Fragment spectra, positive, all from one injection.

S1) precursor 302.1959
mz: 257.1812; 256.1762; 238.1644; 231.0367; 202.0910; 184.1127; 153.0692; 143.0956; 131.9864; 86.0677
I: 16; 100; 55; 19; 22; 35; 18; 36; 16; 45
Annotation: Formula: undetermined. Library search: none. Observed at 166 s.

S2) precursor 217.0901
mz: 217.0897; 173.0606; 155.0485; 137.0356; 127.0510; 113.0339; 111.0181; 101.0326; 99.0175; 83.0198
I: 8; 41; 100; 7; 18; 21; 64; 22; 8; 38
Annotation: Formula: undetermined. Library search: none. Observed at 168 s.

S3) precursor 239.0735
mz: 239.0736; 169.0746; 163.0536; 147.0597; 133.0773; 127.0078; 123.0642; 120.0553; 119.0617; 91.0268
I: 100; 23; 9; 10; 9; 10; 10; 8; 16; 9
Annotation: Formula: undetermined. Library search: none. Observed at 169 s.

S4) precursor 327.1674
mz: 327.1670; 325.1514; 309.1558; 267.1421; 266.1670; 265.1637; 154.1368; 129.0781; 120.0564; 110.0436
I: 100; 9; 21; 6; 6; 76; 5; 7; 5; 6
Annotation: Mass differences fit H2O to 309.1558. Formula candidates: C14H23N4O5+ 0.21. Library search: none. Observed at 170 s.

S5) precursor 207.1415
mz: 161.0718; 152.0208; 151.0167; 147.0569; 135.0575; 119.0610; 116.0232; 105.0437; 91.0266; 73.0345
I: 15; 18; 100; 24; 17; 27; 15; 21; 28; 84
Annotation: Formula: undetermined. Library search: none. Observed at 176 s.

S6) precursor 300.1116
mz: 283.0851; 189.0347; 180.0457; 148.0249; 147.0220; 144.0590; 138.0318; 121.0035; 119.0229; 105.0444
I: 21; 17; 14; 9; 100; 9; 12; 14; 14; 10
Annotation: Mass differences fit NH3 to 283.0851. Fragments with one fitting formula: 105.0444 C6H5N2+. Formula: undetermined. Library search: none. Observed at 177 s.

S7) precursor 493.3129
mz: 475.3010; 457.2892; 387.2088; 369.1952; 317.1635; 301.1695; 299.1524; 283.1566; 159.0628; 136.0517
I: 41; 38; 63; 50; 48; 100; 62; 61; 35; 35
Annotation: Mass differences fit H2O to 475.3010, 2 H2O to 457.2892. Formula: undetermined. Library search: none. Observed at 178 s.

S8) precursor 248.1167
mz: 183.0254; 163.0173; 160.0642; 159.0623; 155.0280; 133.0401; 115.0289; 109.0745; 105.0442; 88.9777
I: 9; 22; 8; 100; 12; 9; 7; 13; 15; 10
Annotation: Fragments with one fitting formula: 105.0442 C6H5N2+. Formula: undetermined. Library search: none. Observed at 179 s.

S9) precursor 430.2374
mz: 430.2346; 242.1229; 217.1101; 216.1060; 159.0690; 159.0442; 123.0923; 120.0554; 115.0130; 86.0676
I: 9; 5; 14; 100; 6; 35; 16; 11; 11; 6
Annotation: Fragments with one fitting formula: 123.0923 C7H11N2+, 120.0554 C6H6N3+. Formula: undetermined. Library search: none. Observed at 182 s.

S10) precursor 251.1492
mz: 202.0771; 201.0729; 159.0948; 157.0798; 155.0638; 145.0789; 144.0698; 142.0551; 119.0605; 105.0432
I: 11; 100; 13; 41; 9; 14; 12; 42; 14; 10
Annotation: Fragments with one fitting formula: 119.0605 C7H7N2+. Formula: undetermined. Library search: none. Observed at 183 s.

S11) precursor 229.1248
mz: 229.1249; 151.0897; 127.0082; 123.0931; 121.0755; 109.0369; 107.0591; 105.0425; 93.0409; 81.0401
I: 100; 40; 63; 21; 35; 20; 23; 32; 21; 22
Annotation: Formula: undetermined. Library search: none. Observed at 184 s.

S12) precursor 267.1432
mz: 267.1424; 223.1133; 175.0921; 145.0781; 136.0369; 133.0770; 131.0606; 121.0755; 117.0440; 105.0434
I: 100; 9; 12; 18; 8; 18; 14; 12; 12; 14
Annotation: Fragments with one fitting formula: 121.0755 C7H9N2+, 117.0440 C7H5N2+. Formula: undetermined. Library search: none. Observed at 185 s.

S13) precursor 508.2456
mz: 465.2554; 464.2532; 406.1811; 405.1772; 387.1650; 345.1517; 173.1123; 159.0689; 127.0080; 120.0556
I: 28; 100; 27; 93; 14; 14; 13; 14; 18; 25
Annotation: Mass differences fit CO2 to 464.2532. Fragments with one fitting formula: 120.0556 C6H6N3+. Formula: undetermined. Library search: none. Observed at 191 s.

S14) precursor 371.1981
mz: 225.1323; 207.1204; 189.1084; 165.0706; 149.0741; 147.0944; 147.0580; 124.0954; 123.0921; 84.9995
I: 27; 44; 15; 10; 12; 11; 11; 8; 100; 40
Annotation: Fragments with one fitting formula: 123.0921 C7H11N2+. Formula: undetermined. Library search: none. Observed at 199 s.

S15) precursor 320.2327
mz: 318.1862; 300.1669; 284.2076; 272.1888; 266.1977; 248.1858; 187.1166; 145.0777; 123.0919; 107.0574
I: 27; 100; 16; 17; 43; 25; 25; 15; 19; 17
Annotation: Fragments with one fitting formula: 123.0919 C7H11N2+. Formula: undetermined. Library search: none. Observed at 200 s.

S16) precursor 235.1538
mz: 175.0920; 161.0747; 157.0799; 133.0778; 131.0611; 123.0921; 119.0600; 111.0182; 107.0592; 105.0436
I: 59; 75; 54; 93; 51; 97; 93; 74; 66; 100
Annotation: Fragments with one fitting formula: 123.0921 C7H11N2+, 119.0600 C7H7N2+. Formula: undetermined. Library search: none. Observed at 205 s.

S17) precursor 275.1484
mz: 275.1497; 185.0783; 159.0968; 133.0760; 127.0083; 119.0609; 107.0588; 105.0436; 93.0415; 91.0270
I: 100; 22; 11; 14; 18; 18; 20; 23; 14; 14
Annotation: Fragments with one fitting formula: 133.0760 C8H9N2+. Formula: undetermined. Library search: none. Observed at 206 s.

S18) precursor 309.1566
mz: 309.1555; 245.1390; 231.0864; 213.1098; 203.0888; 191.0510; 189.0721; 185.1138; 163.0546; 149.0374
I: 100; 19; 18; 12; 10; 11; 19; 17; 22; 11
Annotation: Mass differences fit CH2O2 + H2O to 245.1390. Formula: undetermined. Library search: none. Observed at 207 s.

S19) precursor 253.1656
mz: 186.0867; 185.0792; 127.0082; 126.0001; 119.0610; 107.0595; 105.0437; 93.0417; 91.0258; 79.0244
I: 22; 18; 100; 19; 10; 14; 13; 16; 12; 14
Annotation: Fragments with one fitting formula: 107.0595 C6H7N2+. Formula: undetermined. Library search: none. Observed at 207 s.

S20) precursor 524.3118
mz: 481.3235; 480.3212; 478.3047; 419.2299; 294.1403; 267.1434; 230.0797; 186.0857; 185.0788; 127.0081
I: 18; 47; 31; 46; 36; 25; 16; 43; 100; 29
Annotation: Mass differences fit CO2 to 480.3212, CH2O2 to 478.3047. Formula: undetermined. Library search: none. Observed at 209 s.

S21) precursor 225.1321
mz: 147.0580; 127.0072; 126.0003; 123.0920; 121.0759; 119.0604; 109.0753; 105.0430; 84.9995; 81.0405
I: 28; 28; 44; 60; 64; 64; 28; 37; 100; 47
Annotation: Fragments with one fitting formula: 109.0753 C6H9N2+. Formula: undetermined. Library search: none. Observed at 209 s.

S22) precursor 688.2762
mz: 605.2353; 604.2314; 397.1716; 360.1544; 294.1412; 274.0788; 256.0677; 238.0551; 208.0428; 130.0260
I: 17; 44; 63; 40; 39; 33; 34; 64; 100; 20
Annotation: Formula: undetermined. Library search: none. Observed at 210 s.

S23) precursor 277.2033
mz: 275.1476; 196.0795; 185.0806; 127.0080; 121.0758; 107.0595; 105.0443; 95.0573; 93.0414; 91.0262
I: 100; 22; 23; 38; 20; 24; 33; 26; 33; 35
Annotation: Fragments with one fitting formula: 121.0758 C7H9N2+, 105.0443 C6H5N2+. Formula: undetermined. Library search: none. Observed at 212 s.

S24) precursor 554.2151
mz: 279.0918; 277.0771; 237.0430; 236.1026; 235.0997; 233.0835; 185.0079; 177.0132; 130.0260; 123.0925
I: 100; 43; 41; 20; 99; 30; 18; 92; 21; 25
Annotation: Fragments with one fitting formula: 123.0925 C7H11N2+. Formula: undetermined. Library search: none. Observed at 213 s.

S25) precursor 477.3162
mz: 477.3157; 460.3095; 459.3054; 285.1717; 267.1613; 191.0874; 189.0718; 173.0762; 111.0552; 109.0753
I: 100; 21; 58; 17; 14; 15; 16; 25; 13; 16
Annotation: Mass differences fit H2O to 459.3054. Fragments with one fitting formula: 111.0552 C5H7N2O+, 109.0753 C6H9N2+. Formula: undetermined. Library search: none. Observed at 213 s.

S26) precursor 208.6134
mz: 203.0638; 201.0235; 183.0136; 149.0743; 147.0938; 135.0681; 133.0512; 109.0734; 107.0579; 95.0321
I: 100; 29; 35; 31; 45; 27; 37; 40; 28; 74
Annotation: Formula: undetermined. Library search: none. Observed at 216 s.

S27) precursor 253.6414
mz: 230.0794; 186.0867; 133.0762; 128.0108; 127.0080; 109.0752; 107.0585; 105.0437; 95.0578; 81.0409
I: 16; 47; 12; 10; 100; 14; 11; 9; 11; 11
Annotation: Formula: undetermined. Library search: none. Observed at 219 s.

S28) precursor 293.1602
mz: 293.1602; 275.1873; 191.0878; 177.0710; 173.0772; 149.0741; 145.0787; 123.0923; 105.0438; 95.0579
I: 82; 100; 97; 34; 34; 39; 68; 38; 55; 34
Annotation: Fragments with one fitting formula: 123.0923 C7H11N2+, 105.0438 C6H5N2+. Formula: undetermined. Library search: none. Observed at 222 s.

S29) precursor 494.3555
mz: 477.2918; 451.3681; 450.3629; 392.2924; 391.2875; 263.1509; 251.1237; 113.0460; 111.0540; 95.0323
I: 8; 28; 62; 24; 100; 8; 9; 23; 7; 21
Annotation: Mass differences fit CO2 to 450.3629. Formula: undetermined. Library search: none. Observed at 223 s.

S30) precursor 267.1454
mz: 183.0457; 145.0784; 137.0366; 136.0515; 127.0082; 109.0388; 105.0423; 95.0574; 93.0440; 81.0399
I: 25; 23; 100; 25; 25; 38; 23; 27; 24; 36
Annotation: Fragments with one fitting formula: 109.0388 C5H5N2O+, 93.0440 C5H5N2+. Formula: undetermined. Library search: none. Observed at 226 s.

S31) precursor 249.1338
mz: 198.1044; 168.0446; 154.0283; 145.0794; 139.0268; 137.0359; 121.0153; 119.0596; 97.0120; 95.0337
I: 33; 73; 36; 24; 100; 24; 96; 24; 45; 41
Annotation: Fragments with one fitting formula: 119.0596 C7H7N2+. Formula: undetermined. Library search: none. Observed at 227 s.

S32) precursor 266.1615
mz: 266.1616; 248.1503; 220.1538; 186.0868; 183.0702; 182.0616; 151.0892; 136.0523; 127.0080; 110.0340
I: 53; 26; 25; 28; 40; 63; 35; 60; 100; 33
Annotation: Mass differences fit H2O to 248.1503. Fragments with one fitting formula: 110.0340 C4H4N3O+. Formula: undetermined. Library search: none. Observed at 227 s.

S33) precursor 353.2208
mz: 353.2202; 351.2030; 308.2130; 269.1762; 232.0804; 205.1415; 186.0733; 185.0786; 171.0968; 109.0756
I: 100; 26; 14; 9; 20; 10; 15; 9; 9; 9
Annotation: Best ion formula, uncertain: C20H30N2NaO2+. A better scan would help confirm this. Observed at 229 s.

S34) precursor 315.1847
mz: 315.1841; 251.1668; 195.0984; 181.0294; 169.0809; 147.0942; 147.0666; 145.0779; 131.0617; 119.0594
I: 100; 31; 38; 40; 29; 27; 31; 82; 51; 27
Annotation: Mass differences fit CH2O2 + H2O to 251.1668. Formula: undetermined. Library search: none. Observed at 229 s.

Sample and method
Source given for the study: Several mushrooms species
MS platform: impact HD
This injection: extract: methanol; setting: wild collected, mushroom festival, rural; material: mushroom fruiting body tissue
Study: Mount Pisgah Mushrooms 2019 Samples
Tags: Mushrooms, Mount Pisgah
Accession: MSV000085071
